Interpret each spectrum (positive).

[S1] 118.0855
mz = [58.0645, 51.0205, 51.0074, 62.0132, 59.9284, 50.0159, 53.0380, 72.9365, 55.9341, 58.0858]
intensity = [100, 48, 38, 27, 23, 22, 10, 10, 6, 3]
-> Ion formula C5H12NO2+; adduct and structure open. A better scan would help confirm this. Some main peaks are unassigned, so the spectrum may be mixed. RT 31 s.

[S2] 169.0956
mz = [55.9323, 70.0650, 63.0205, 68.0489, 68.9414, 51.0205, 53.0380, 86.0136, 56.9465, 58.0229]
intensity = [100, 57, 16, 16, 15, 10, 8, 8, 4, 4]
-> Ion formula C8H13N2O2+; adduct and structure open. A better scan would help confirm this. Some main peaks are unassigned, so the spectrum may be mixed. RT 37 s.

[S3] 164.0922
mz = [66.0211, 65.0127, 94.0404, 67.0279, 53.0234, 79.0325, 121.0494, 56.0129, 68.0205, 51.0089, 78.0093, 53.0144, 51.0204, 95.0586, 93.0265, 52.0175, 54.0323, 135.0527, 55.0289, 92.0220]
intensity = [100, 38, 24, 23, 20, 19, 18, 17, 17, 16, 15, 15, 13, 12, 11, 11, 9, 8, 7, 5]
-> Tentatively 6-dimethylaminopurine, CN(C)c1ncnc2nc[nH]c12 (C7H9N5, [M+H]+). RT 40 s.
Ranked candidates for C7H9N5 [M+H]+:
  6-dimethylaminopurine, CN(C)c1ncnc2nc[nH]c12 (53%)
  none of these (47%)
Peak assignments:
  52.0175: C3H2N+
  53.0144: C2HN2+
  54.0323: C3H4N+
  55.0289: C2H3N2+
  65.0127: C3HN2+ (C4H9N3 lost)
  67.0279: C3H3N2+ (C4H7N3 lost)
  78.0093: C3N3+ (C4H10N2 lost)
  94.0404: C4H4N3+ (C3H6N2 lost)
  95.0586: C5H7N2+ (C2H3N3 lost)
  121.0494: C5H5N4+ (C2H5N lost)

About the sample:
Species: Antarctic bacteria
Mass spectrometer: Agilent QTOF
Treatment: lipopolysaccharide (LPS)
Medium: IMA
Data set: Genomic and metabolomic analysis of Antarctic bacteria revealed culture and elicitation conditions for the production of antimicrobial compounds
